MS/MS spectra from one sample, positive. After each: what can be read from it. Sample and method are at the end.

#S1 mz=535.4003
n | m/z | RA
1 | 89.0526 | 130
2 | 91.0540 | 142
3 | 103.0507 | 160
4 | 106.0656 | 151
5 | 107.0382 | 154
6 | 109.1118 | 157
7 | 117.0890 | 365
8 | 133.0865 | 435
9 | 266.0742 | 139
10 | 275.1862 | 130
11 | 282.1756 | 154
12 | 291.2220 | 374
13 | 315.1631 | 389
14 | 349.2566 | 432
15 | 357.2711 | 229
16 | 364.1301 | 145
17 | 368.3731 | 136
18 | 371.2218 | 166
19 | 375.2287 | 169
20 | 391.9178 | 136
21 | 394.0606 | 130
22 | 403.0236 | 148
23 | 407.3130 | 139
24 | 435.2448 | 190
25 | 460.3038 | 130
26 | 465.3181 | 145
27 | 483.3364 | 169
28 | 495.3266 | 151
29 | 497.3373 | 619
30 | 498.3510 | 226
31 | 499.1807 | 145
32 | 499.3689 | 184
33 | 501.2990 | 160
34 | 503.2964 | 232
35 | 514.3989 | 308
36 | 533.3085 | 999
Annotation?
Low-mass fragments fit 106.0656 C7H8N+, 91.0540 C7H7+. Formula: undetermined. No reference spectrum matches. Retention time: 1575 s.

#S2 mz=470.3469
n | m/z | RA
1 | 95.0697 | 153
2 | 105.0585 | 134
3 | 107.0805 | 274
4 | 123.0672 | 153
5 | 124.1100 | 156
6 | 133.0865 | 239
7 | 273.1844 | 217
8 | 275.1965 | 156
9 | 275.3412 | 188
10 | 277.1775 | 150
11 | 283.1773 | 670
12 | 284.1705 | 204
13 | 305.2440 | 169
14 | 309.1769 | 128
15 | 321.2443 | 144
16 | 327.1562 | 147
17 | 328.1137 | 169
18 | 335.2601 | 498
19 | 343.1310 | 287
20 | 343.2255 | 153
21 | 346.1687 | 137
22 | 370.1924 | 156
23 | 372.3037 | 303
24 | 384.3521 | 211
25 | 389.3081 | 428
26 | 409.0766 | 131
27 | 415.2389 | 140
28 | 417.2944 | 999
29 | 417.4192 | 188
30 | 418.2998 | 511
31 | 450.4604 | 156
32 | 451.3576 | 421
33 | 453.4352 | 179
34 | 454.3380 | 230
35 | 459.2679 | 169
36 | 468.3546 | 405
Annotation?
Ion formula probably C26H48NO6+. Some main peaks are unassigned, so the spectrum may be mixed. Retention time: 1601 s.

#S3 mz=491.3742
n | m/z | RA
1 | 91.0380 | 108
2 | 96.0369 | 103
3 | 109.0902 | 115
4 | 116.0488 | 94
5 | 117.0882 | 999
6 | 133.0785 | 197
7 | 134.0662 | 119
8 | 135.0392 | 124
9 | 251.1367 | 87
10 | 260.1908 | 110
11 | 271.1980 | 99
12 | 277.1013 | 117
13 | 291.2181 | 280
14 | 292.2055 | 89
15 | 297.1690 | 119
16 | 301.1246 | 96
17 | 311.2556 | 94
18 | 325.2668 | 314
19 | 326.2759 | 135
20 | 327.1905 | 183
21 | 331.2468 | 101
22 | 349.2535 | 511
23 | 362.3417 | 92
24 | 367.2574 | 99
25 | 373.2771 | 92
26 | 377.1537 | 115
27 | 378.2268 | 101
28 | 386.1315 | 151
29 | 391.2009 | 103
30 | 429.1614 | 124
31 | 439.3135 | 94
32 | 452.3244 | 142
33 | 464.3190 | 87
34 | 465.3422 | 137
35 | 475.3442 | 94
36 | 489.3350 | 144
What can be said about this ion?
Low-mass fragments fit 116.0488 C8H6N+, 91.0380 C3H7O3+. Formula: undetermined. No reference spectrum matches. Retention time: 1608 s.

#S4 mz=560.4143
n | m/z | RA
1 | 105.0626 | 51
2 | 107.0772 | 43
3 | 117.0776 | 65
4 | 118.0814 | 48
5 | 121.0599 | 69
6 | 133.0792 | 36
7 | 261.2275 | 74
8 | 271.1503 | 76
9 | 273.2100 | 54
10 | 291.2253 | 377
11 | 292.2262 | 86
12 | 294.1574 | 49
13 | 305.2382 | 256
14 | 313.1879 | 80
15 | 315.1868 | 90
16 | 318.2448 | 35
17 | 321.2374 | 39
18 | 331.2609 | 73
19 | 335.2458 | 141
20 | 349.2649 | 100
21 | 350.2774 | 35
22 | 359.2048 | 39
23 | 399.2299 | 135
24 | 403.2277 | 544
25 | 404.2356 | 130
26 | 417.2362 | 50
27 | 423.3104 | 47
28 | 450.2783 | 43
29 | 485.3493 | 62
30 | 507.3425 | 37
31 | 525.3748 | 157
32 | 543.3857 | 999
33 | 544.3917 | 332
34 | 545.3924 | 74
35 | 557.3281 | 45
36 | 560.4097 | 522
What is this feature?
Ion C30H58NO8+, likely [M+NH4]+ of C30H54O8; structure open. Estimated probability 0.73. Retention time: 1613 s.
Fragment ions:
560.4097 = C30H58NO8+ precursor
543.3857 = C30H55O8+ loss of NH3
525.3748 = C30H53O7+ loss of H2O + NH3
403.2277 = C20H35O8+

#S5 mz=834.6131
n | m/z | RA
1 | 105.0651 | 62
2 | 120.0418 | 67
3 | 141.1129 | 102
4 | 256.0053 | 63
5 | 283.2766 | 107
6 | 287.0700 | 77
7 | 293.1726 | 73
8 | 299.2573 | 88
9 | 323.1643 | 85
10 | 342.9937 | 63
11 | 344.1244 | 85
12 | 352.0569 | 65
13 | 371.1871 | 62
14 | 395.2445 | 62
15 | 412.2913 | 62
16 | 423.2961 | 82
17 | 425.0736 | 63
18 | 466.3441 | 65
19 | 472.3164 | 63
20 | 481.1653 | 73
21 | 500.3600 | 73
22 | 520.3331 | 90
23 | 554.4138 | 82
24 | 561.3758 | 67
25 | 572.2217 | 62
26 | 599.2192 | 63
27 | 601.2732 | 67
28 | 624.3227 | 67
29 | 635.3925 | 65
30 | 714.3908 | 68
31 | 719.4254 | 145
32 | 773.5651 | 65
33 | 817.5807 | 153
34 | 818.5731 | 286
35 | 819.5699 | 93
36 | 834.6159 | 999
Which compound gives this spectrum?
Precursor loses NH3 to 817.5807. Low-mass fragments fit 105.0651 C3H9N2O2+. Formula: undetermined. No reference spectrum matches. Retention time: 1613 s.

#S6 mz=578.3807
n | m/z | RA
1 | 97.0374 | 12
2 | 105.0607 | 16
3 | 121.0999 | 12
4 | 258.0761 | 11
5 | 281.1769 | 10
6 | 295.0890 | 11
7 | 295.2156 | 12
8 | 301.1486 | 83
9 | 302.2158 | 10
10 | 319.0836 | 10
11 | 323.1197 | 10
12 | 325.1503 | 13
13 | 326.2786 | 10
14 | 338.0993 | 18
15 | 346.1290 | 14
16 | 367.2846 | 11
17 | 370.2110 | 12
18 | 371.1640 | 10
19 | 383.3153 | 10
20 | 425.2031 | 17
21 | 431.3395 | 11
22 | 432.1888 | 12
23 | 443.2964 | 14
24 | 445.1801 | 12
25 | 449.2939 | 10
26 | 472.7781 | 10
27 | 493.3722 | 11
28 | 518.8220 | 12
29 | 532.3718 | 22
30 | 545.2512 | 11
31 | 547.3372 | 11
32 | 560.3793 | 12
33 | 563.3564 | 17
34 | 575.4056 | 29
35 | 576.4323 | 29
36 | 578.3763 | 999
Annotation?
Precursor loses CH5N to 547.3372, CH2O2 to 532.3718. Formula: undetermined. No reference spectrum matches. Retention time: 1616 s.

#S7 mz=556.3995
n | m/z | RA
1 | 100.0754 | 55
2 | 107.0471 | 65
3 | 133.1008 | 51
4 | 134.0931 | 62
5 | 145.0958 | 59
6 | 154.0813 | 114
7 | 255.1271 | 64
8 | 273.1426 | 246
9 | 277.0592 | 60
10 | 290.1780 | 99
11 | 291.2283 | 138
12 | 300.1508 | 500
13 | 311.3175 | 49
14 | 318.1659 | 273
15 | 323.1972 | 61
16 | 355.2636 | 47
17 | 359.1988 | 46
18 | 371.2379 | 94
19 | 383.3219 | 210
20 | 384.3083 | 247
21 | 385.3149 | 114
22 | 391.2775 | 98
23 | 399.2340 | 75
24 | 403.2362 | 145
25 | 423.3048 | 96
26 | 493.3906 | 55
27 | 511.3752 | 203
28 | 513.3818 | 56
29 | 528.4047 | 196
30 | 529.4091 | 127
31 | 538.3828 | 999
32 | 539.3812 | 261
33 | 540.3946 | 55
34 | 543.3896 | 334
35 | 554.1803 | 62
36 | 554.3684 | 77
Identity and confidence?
Precursor loses CO to 528.4047, CH3NO to 511.3752. Low-mass fragments fit 145.0958 C6H13N2O2+, 133.1008 C10H13+. Formula: undetermined. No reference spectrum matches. Retention time: 1617 s.

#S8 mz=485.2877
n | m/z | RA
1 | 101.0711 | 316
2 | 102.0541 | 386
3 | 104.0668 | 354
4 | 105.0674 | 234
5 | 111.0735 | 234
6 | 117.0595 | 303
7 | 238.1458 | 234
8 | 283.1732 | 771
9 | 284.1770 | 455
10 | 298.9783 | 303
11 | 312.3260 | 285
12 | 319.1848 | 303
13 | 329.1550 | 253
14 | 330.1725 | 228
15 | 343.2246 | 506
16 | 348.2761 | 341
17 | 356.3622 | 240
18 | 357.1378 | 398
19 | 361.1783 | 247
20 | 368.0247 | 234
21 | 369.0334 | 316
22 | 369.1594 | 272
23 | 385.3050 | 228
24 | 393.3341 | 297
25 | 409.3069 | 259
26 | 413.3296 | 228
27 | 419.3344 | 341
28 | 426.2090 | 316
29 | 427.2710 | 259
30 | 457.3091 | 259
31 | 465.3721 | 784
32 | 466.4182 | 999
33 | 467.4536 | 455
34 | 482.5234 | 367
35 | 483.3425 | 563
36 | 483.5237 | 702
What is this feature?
Low-mass fragments fit 102.0541 C4H8NO2+, 101.0711 C4H9N2O+. Formula: undetermined. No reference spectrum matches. Retention time: 1647 s.

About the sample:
Organism: Bacteria (unidentified marine isolate)
Acquired on: micrOTOF-Q II
Study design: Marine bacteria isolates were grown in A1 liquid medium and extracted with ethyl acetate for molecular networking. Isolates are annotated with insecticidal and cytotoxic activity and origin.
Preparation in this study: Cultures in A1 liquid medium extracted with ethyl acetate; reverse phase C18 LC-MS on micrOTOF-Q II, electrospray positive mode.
This injection: material: bacterial culture extract; method: C18 reverse phase, ESI positive, micrOTOF-Q II; medium: A1 liquid medium; extract: ethyl acetate; insecticidal activity class: C
Title: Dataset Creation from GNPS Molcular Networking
Keywords: Marine, Bacteria
